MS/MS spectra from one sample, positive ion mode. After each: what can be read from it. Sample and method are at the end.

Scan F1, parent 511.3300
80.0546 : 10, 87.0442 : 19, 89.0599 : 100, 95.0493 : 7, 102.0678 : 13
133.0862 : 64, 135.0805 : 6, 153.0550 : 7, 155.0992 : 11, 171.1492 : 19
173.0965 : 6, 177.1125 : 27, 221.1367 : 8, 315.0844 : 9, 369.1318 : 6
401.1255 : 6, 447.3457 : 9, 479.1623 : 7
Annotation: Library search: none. No confident formula. Fragments with one fitting formula: 171.1492 C9H19N2O+, 153.0550 C8H9O3+, 135.0805 C9H11O+, 133.0862 C6H13O3+, 95.0493 C6H7O+, 89.0599 C4H9O2+, 87.0442 C4H7O2+. Possible markers: 133.0862 (polyethylene glycol unit), 89.0599 (polyethylene glycol unit). Observed at 334 s.

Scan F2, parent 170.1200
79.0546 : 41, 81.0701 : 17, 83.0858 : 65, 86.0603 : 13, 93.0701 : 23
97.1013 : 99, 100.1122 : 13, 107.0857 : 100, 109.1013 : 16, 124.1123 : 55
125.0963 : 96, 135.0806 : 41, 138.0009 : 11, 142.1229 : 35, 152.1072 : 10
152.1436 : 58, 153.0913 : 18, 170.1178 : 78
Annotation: Likely formula C9H15NO2 ([M+H]+, ion C9H16NO2+). Observed at 334 s.
Peak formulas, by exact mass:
- 79.0546: C6H7+
- 81.0701: C6H9+
- 83.0858: C6H11+
- 86.0603: C4H8NO+
- 93.0701: C7H9+
- 97.1013: C7H13+
- 100.1122: C6H14N+
- 107.0857: C8H11+
- 109.1013: C8H13+
- 124.1123: C8H14N+
- 125.0963: C8H13O+
- 135.0806: C9H11O+
- 142.1229: C8H16NO+
- 152.1072: C9H14NO+
- 153.0913: C9H13O2+
- 170.1178: precursor

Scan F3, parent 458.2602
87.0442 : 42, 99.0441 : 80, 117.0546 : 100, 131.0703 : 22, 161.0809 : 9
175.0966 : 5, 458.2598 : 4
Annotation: Tentatively COC(=O)CCOCCOCCOCCOCCOCCOCCOCC(=O)OC or a related isomer (C19H36O11, [M+NH4]+). Class: Carboxylic acids and derivatives. Observed at 335 s.
Candidates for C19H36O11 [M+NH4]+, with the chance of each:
- COC(=O)CCOCCOCCOCCOCCOCCOCCOCCC(=O)O (0.22)
- COC(=O)CCOCCOCCOCCOCCOCCOCCOCC(=O)OC (0.14)
- not listed (0.64)
Peak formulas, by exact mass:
- 87.0442: C4H7O2+
- 99.0441: C5H7O2+
- 117.0546: C5H9O3+
- 131.0703: C6H11O3+
- 161.0809: C7H13O4+
- 175.0966: C8H15O4+
- 458.2598: precursor

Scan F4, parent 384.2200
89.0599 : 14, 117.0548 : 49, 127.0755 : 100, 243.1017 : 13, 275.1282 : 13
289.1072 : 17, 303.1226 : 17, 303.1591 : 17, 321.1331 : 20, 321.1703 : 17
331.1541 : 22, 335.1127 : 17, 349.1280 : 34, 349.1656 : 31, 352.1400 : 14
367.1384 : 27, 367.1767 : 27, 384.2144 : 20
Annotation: Likely calcium adduct ion: CaC16H39NO4Cl+. Observed at 336 s.

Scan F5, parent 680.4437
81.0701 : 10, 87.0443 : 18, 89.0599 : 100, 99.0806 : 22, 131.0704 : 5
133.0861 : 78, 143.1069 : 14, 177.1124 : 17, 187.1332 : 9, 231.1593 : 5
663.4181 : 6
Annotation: Tentatively OCCOCCOCCOCCOCCOCCOCCCCOCCOCCOCCOCCOCCOCCOCCO or a related isomer (C30H62O15, [M+NH4]+). Class: Organooxygen compounds. Observed at 337 s.
Candidates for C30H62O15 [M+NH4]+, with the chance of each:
- CCOCCOCCOCCOCCOCCOCCOCCOCCOCCOCCOCCOCCOCCOCCO (0.30)
- OCCOCCOCCOCCOCCOCCOCCCCOCCOCCOCCOCCOCCOCCOCCO (0.17)
- not listed (0.53)
Peak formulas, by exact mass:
- 81.0701: C6H9+
- 87.0443: C4H7O2+
- 89.0599: C4H9O2+
- 99.0806: C6H11O+
- 131.0704: C6H11O3+
- 133.0861: C6H13O3+
- 143.1069: C8H15O2+
- 177.1124: C8H17O4+
- 187.1332: C10H19O3+
- 231.1593: C12H23O4+
- 663.4181: C30H63O15+

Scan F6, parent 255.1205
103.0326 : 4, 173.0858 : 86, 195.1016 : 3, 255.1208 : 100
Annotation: Tentative composition C11H20NaO5+. A better scan would help confirm this. Observed at 338 s.

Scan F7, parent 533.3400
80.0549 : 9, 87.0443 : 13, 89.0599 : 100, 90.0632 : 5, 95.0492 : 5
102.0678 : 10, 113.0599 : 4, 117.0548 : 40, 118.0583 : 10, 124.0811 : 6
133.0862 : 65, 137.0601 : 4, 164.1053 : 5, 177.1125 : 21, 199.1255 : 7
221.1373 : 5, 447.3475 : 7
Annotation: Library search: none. No confident formula. Fragments with one fitting formula: 133.0862 C6H13O3+, 117.0548 C5H9O3+, 89.0599 C4H9O2+, 87.0443 C4H7O2+. Possible markers: 133.0862 (polyethylene glycol unit), 89.0599 (polyethylene glycol unit). Observed at 339 s.

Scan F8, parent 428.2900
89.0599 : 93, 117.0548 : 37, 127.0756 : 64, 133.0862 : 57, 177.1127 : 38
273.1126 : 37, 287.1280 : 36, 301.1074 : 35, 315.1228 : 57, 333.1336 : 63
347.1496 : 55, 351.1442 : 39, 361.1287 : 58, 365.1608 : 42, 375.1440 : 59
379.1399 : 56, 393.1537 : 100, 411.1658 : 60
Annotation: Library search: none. No confident formula. Fragments with one fitting formula: 133.0862 C6H13O3+, 127.0756 C7H11O2+, 117.0548 C5H9O3+, 89.0599 C4H9O2+. Possible markers: 133.0862 (polyethylene glycol unit), 89.0599 (polyethylene glycol unit). Observed at 340 s.

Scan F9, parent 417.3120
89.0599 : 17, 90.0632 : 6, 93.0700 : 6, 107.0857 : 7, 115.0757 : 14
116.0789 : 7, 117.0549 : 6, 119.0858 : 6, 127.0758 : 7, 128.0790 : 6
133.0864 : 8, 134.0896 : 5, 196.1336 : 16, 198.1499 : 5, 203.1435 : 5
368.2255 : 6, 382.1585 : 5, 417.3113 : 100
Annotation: Likely formula C25H40N2O3 ([M+H]+, ion C25H41N2O3+). A better scan would help confirm this. Observed at 341 s.
Peak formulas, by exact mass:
- 93.0700: C7H9+
- 107.0857: C8H11+
- 115.0757: C6H11O2+
- 117.0549: C5H9O3+
- 119.0858: C9H11+
- 127.0758: C7H11O2+
- 196.1336: C11H18NO2+
- 198.1499: C11H20NO2+
- 203.1435: C14H19O+
- 417.3113: precursor

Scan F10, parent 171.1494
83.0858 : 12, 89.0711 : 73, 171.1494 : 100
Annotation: Likely formula C9H18N2O ([M+H]+, ion C9H19N2O+). Observed at 342 s.
Candidates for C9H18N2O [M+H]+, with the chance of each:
- 3-Cyclohexyl-1,1-dimethylurea, CN(C)C(=O)NC1CCCCC1 (0.14)
- 1-Cyclohexyl-3-ethylurea, CCNC(=O)NC1CCCCC1 (0.05)
- not listed (0.81)
Peak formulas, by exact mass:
- 83.0858: C6H11+
- 89.0711: C3H9N2O+
- 171.1494: precursor

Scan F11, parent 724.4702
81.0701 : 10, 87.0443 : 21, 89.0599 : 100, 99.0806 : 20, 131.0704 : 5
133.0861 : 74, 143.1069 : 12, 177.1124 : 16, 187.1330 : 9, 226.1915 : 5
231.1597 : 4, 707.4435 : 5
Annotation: Likely formula C32H66O16 ([M+NH4]+, ion C32H70NO16+). Class: Organooxygen compounds. Observed at 343 s.
Peak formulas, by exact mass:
- 81.0701: C6H9+
- 87.0443: C4H7O2+
- 89.0599: C4H9O2+
- 99.0806: C6H11O+
- 131.0704: C6H11O3+
- 133.0861: C6H13O3+
- 143.1069: C8H15O2+
- 177.1124: C8H17O4+
- 187.1330: C10H19O3+
- 231.1597: C12H23O4+
- 707.4435: C32H67O16+

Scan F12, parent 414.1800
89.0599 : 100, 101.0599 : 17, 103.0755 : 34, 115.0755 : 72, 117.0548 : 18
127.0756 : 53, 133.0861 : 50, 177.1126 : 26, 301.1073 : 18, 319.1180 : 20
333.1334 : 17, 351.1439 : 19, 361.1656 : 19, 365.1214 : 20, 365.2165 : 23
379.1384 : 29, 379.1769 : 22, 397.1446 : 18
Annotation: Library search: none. Tentative formulas, best first: C16H34NO7P2+, score 0.12. Fragments with one fitting formula: 133.0861 C6H13O3+, 127.0756 C7H11O2+, 117.0548 C5H9O3+, 115.0755 C6H11O2+, 103.0755 C5H11O2+, 101.0599 C5H9O2+, 89.0599 C4H9O2+. Possible markers: 133.0861 (polyethylene glycol unit), 89.0599 (polyethylene glycol unit). Observed at 344 s.

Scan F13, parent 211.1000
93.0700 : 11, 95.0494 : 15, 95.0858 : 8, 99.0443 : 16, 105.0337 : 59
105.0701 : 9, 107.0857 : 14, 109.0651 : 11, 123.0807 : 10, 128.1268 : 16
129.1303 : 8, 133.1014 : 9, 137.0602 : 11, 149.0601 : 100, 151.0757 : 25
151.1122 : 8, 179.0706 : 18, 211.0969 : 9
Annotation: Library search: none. No confident formula. Fragments with one fitting formula: 133.1014 C10H13+, 107.0857 C8H11+, 105.0701 C8H9+, 95.0858 C7H11+, 93.0700 C7H9+. Observed at 345 s.

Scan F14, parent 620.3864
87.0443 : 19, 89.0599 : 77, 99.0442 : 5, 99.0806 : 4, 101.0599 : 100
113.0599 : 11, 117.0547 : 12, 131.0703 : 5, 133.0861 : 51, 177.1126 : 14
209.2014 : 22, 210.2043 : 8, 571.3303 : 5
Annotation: [M+NH4]+ of C27H54O14; best candidate, uncertain: CCOC(=O)CCOCCOCCOCCOCCOCCOCCOCCOCCOCCOCCOCCO. Observed at 345 s.
Candidates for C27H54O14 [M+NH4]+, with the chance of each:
- CCOC(=O)CCOCCOCCOCCOCCOCCOCCOCCOCCOCCOCCOCCO (0.50)
- CCC(=O)OCCOCCOCCOCCOCCOCCOCCOCCOCCOCCOCCOCCO (in silico) (0.03)
- not listed (0.47)
Peak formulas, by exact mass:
- 87.0443: C4H7O2+
- 89.0599: C4H9O2+
- 99.0442: C5H7O2+
- 99.0806: C6H11O+
- 101.0599: C5H9O2+
- 113.0599: C6H9O2+
- 117.0547: C5H9O3+
- 131.0703: C6H11O3+
- 133.0861: C6H13O3+
- 177.1126: C8H17O4+

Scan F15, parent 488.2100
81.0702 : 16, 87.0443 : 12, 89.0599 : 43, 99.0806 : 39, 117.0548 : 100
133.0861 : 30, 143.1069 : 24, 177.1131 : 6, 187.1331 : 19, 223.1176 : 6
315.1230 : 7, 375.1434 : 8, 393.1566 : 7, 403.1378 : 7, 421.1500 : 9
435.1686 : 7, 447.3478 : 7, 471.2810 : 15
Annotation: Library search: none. Tentative formulas, best first: C20H35NNaO11+, score 0.13. Fragments with one fitting formula: 143.1069 C8H15O2+, 133.0861 C6H13O3+, 117.0548 C5H9O3+, 99.0806 C6H11O+, 89.0599 C4H9O2+, 87.0443 C4H7O2+, 81.0702 C6H9+. Possible markers: 133.0861 (polyethylene glycol unit), 89.0599 (polyethylene glycol unit). Observed at 346 s.

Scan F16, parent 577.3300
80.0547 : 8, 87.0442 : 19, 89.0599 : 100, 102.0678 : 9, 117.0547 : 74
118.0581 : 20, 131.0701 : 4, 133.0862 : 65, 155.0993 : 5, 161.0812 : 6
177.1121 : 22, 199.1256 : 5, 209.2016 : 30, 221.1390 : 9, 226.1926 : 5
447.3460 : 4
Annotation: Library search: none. No confident formula. Fragments with one fitting formula: 161.0812 C7H13O4+, 133.0862 C6H13O3+, 117.0547 C5H9O3+, 89.0599 C4H9O2+, 87.0442 C4H7O2+. Possible markers: 133.0862 (polyethylene glycol unit), 89.0599 (polyethylene glycol unit). Observed at 347 s.

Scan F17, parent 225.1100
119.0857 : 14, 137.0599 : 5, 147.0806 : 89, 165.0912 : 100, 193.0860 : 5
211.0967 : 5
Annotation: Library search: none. Tentative formulas, best first: C10H18NaO4+, score 0.21. Observed at 348 s.

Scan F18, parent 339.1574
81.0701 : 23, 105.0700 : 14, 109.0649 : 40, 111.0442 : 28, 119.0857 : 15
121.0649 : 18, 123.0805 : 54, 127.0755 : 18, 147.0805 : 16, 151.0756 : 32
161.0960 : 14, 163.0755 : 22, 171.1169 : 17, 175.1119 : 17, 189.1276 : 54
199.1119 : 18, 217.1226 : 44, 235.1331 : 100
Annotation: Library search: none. Tentative formulas, best first: C19H24NaO4+, score 0.22. Fragments with one fitting formula: 171.1169 C13H15+, 127.0755 C7H11O2+, 123.0805 C8H11O+, 121.0649 C8H9O+, 119.0857 C9H11+, 111.0442 C6H7O2+, 109.0649 C7H9O+, 105.0700 C8H9+, 81.0701 C6H9+. Observed at 348 s.

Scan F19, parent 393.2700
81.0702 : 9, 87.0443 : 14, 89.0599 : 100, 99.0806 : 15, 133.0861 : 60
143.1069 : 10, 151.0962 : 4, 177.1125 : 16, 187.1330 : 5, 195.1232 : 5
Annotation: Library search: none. No confident formula. Fragments with one fitting formula: 143.1069 C8H15O2+, 133.0861 C6H13O3+, 99.0806 C6H11O+, 89.0599 C4H9O2+, 87.0443 C4H7O2+, 81.0702 C6H9+. Possible markers: 133.0861 (polyethylene glycol unit), 89.0599 (polyethylene glycol unit). Observed at 350 s.

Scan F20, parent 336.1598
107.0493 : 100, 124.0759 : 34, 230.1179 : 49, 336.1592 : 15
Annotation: Tentatively 2-[[bis[(2-hydroxyphenyl)methyl]amino]methyl]phenol, Oc1ccccc1CN(Cc1ccccc1O)Cc1ccccc1O or a related isomer (C21H21NO3, [M+H]+). Observed at 351 s.
Candidates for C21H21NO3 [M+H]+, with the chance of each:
- 2-[[bis[(2-hydroxyphenyl)methyl]amino]methyl]phenol, Oc1ccccc1CN(Cc1ccccc1O)Cc1ccccc1O (0.29)
- not listed (0.71)
Peak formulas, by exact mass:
- 107.0493: C7H7O+
- 124.0759: C7H10NO+
- 230.1179: C14H16NO2+
- 336.1592: precursor

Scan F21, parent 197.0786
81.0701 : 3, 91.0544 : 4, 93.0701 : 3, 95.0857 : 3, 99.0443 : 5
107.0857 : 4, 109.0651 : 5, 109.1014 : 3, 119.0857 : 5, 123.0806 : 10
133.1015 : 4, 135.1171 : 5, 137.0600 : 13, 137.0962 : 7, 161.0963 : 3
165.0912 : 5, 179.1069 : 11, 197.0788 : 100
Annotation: Likely formula C8H14O4 ([M+Na]+, ion C8H14NaO4+). Observed at 351 s.
Peak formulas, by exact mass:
- 81.0701: C6H9+
- 91.0544: C7H7+
- 93.0701: C7H9+
- 95.0857: C7H11+
- 99.0443: C5H7O2+
- 109.0651: C7H9O+
- 123.0806: C8H11O+
- 137.0600: C8H9O2+
- 197.0788: precursor

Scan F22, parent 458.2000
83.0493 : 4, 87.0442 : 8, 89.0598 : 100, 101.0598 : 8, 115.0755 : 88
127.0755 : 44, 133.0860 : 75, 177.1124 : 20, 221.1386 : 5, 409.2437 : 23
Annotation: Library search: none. Tentative formulas, best first: C25H32NO5S+, score 0.48; C19H33NNaO10+, score 0.09. Fragments with one fitting formula: 133.0860 C6H13O3+, 127.0755 C7H11O2+, 115.0755 C6H11O2+, 101.0598 C5H9O2+, 89.0598 C4H9O2+, 87.0442 C4H7O2+. Possible markers: 133.0860 (polyethylene glycol unit), 89.0598 (polyethylene glycol unit). Observed at 352 s.

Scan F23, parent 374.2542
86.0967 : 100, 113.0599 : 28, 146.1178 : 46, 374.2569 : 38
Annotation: Likely formula C19H35NO6 ([M+H]+, ion C19H36NO6+). A better scan would help confirm this. Observed at 353 s.
Peak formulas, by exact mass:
- 86.0967: C5H12N+
- 113.0599: C6H9O2+
- 146.1178: C7H16NO2+
- 374.2569: precursor

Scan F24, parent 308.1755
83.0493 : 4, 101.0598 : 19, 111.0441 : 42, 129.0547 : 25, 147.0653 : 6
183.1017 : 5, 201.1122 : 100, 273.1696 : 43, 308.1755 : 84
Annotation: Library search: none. No confident formula. Fragments with one fitting formula: 129.0547 C6H9O3+, 101.0598 C5H9O2+. Observed at 357 s.

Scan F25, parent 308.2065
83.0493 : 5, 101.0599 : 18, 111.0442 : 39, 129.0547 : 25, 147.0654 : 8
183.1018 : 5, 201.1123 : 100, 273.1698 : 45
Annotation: The ion is C14H30NO6+. Class: Fatty Acyls. Observed at 358 s.
Peak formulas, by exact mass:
- 83.0493: C5H7O+
- 101.0599: C5H9O2+
- 111.0442: C6H7O2+
- 129.0547: C6H9O3+
- 147.0654: C6H11O4+
- 273.1698: C14H25O5+

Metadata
Source given for the study: environmental samples
Instrument: Q Exactive
Study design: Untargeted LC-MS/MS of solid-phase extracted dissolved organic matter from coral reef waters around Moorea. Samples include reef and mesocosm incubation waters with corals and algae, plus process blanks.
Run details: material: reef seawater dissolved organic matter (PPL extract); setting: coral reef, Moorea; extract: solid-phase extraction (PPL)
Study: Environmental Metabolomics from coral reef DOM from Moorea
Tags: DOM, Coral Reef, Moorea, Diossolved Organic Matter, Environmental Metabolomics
